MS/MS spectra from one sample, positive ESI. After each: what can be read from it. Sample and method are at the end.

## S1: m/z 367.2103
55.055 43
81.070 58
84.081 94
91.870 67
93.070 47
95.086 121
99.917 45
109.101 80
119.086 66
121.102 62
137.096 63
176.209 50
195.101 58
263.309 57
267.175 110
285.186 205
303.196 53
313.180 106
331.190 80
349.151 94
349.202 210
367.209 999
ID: Mass differences fit 2 H2O to 331.190, 3 H2O to 313.180, CH2O2 + H2O to 303.196. Fragments with one fitting formula: 137.096 C9H13O+, 121.102 C9H13+, 119.086 C9H11+, 109.101 C8H13+, 95.086 C7H11+, 93.070 C7H9+, 84.081 C5H10N+, 81.070 C6H9+, 55.055 C4H7+. Possible markers: 84.081 (lysine or pipecolate immonium). Retention time: 3.1 min.

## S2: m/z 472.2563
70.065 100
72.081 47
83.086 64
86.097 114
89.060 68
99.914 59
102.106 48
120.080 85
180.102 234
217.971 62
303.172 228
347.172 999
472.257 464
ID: Fragments with one fitting formula: 89.060 C4H9O2+, 86.097 C5H12N+, 83.086 C6H11+, 70.065 C4H8N+. Retention time: 3.1 min.

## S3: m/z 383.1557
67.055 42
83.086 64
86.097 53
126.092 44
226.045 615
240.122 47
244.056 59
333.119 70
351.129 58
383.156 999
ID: Fragments with one fitting formula: 126.092 C7H12NO+, 86.097 C5H12N+, 83.086 C6H11+, 67.055 C5H7+. Candidate ion formulas, none certain: C16H23N4O7+ (91% of fragment height). Retention time: 3.1 min.

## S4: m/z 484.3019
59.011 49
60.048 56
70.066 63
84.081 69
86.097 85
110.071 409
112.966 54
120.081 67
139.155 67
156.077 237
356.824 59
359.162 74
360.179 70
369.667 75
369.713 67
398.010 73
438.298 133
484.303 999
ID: Ion C24H42N3O7+, likely [M+H]+ of C24H41N3O7; structure open. Likely class: Carboxylic acids and derivatives. A better scan would help confirm this. Retention time: 3.1 min.
Fragment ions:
70.066: C4H8N+
84.081: C5H10N+
86.097: C5H12N+
110.071: C5H8N3+
120.081: C8H10N+
156.077: C6H10N3O2+
484.303: C24H42N3O7+ precursor

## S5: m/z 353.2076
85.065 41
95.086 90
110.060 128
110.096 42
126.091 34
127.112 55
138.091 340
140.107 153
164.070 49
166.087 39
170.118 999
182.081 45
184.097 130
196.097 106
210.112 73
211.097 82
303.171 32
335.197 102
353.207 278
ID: Mass differences fit H2O to 335.197. Candidate ion formulas, none certain: C18H29N2O5+ (100% of fragment height). If C18H29N2O5+: fragment formulas: 335.197 C18H27N2O4+, 211.097 C11H15O4+, 210.112 C11H16NO3+, 196.097 C10H14NO3+, 184.097 C9H14NO3+, 182.081 C9H12NO3+, 170.118 C9H16NO2+, 164.070 C9H10NO2+, 140.107 C8H14NO+, 138.091 C8H12NO+, 127.112 C8H15O+, 110.096 C7H12N+, 110.060 C6H8NO+, 95.086 C7H11+, 85.065 C5H9O+. Retention time: 3.0 min.

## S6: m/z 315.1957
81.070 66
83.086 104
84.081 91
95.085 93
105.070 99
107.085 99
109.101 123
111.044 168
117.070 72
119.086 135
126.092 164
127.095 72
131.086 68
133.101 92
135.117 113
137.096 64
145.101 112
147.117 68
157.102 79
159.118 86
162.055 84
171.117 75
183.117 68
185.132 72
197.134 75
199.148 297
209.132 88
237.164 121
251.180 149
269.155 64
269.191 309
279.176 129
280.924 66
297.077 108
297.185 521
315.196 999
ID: Mass differences fit H2O to 297.185, 2 H2O to 279.176, CH2O2 to 269.191, CH2O2 + H2O to 251.180. Fragments with one fitting formula: 171.117 C13H15+, 157.102 C12H13+, 147.117 C11H15+, 145.101 C11H13+, 137.096 C9H13O+, 135.117 C10H15+, 133.101 C10H13+, 131.086 C10H11+, 126.092 C7H12NO+, 119.086 C9H11+, 117.070 C9H9+, 111.044 C6H7O2+, 109.101 C8H13+, 107.085 C8H11+, 105.070 C8H9+, 95.085 C7H11+, 84.081 C5H10N+, 83.086 C6H11+, 81.070 C6H9+. Possible markers: 84.081 (lysine or pipecolate immonium). Retention time: 3.1 min.

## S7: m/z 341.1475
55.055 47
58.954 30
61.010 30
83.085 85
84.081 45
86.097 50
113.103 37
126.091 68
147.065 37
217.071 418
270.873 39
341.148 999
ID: Ion C17H22N2NaO4+, likely [M+Na]+ of C17H22N2O4; structure open. This ion alone may not settle the call. Retention time: 3.2 min.
Fragment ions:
55.055: C4H7+
83.085: C6H11+
84.081: C5H10N+
86.097: C5H12N+
126.091: C7H12NO+
147.065: C6H11O4+
217.071: C10H12NNaO3+•
341.148: C17H22N2NaO4+ precursor

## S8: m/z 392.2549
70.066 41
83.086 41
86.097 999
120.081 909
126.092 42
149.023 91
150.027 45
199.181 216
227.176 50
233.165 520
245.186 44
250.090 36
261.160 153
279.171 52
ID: Tentatively Leu-Leu-Phe, CC(C)CC(N)C(=O)NC(CC(C)C)C(=O)NC(Cc1ccccc1)C(=O)O or a related isomer (C21H33N3O4, [M+H]+). Likely class: Polypeptides. Retention time: 3.1 min.
Fragment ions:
70.066: C4H8N+
83.086: C6H11+
86.097: C5H12N+
120.081: C8H10N+
126.092: C7H12NO+
149.023: C8H5O3+
199.181: C11H23N2O+
227.176: C12H23N2O2+
233.165: C14H21N2O+
245.186: C12H25N2O3+
261.160: C15H21N2O2+
279.171: C15H23N2O3+
Possible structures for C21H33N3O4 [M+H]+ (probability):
Leu-Leu-Phe, CC(C)CC(N)C(=O)NC(CC(C)C)C(=O)NC(Cc1ccccc1)C(=O)O: 0.21
Ile-Leu-Phe, CCC(C)C(N)C(=O)NC(CC(C)C)C(=O)NC(Cc1ccccc1)C(=O)O: 0.05
Leu-Ile-Phe, CCC(C)C(NC(=O)C(N)CC(C)C)C(=O)NC(Cc1ccccc1)C(=O)O: 0.05
Ile-Ile-Phe, CCC(C)C(N)C(=O)NC(C(=O)NC(Cc1ccccc1)C(=O)O)C(C)CC: 0.04
something else: 0.65

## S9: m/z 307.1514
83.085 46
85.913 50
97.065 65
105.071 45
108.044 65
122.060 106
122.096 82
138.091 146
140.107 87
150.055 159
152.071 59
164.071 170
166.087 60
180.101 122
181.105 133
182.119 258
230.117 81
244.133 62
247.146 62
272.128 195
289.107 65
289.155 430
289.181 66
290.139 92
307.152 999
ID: Fragments with one fitting formula: 140.107 C8H14NO+, 138.091 C8H12NO+, 122.096 C8H12N+, 122.060 C7H8NO+, 108.044 C6H6NO+, 97.065 C6H9O+, 83.085 C6H11+. Retention time: 3.2 min.

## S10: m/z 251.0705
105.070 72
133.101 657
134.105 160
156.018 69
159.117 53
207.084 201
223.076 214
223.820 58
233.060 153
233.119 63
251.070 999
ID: The ion is C16H11O3+. A better scan would help confirm this. Retention time: 3.0 min.

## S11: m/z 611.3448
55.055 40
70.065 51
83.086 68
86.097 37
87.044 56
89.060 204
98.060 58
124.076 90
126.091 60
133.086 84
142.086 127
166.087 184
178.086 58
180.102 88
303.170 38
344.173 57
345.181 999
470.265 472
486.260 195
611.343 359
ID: Ion C33H47N4O7+, likely [M+H]+ of C33H46N4O7; structure open. Retention time: 3.1 min.
Fragment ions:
55.055: C4H7+
70.065: C4H8N+
83.086: C6H11+
87.044: C4H7O2+
98.060: C5H8NO+
124.076: C7H10NO+
126.091: C7H12NO+
142.086: C7H12NO2+
166.087: C9H12NO2+
178.086: C10H12NO2+
180.102: C10H14NO2+
345.181: C19H25N2O4+
470.265: C26H36N3O5+
486.260: C26H36N3O6+
611.343: C33H47N4O7+ precursor
Possible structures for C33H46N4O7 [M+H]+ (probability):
CCC1C(C=C2NC(Cc3[nH]c(CC4NC(=O)C(C(C)O)=C4C)c(C)c3CCC(=O)O)=C(CCC(=O)O)C2C)NC(=O)C1C: 0.09
CCC1C(CC2=NC(Cc3[nH]c(CC4NC(=O)C(CCO)=C4C)c(C)c3CCC(=O)O)C(CCC(=O)O)=C2C)NC(=O)C1C (in silico): 0.07
CCC1=C(C)C(Cc2[nH]c(Cc3[nH]c(CC4NC(=O)C(C)C4CCO)c(C)c3CCC(=O)O)c(CCC(=O)O)c2C)NC1=O (in silico): 0.04
something else: 0.80

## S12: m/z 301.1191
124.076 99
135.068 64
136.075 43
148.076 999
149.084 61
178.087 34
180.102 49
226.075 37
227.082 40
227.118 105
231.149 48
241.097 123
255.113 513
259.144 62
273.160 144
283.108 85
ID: Ion C16H17N2O4+, likely [M+H]+ of C16H16N2O4; structure open. Retention time: 3.2 min.
Fragment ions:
124.076: C7H10NO+
136.075: C8H10NO+
148.076: C9H10NO+
180.102: C10H14NO2+
227.082: C13H11N2O2+ loss of C3H6O2
227.118: C14H15N2O+ loss of C2H2O3
241.097: C14H13N2O2+ loss of C2H4O2
255.113: C15H15N2O2+ loss of CH2O2
283.108: C16H15N2O3+ loss of H2O

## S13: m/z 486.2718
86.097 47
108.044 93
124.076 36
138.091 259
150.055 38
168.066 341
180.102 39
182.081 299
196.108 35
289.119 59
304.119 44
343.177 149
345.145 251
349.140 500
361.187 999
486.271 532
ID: Fragments with one fitting formula: 168.066 C8H10NO3+, 138.091 C8H12NO+, 108.044 C6H6NO+. Retention time: 3.2 min.

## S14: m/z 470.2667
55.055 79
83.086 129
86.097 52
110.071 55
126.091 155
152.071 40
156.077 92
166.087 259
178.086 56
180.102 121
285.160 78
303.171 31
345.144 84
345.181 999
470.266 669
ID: Ion formula probably C26H36N3O5+. May be an in-source fragment. Retention time: 3.2 min.
Fragment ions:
55.055: C4H7+
83.086: C6H11+
86.097: C5H12N+
110.071: C5H8N3+
126.091: C7H12NO+
156.077: C6H10N3O2+
166.087: C9H12NO2+
178.086: C10H12NO2+
180.102: C10H14NO2+
285.160: C17H21N2O2+
345.144: C18H21N2O5+
345.181: C19H25N2O4+
470.266: C26H36N3O5+ precursor

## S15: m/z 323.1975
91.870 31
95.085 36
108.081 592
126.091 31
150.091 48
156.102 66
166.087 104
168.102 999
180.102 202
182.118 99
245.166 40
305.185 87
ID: Ion formula probably C17H27N2O4+. Retention time: 3.0 min.
Fragment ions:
108.081: C7H10N+
150.091: C9H12NO+
156.102: C8H14NO2+
166.087: C9H12NO2+
168.102: C9H14NO2+
180.102: C10H14NO2+
182.118: C10H16NO2+
245.166: C15H21N2O+ loss of C2H6O3
305.185: C17H25N2O3+ loss of H2O

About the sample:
Source: Homo sapiens
Instrument: Q Exactive
Clinical group: rheumatoid arthritis
Time: 14 days before diet
Treatment: Rox diet
Material: feces
Study: Pilot Data - Human Rheumatoid arthritis
MassIVE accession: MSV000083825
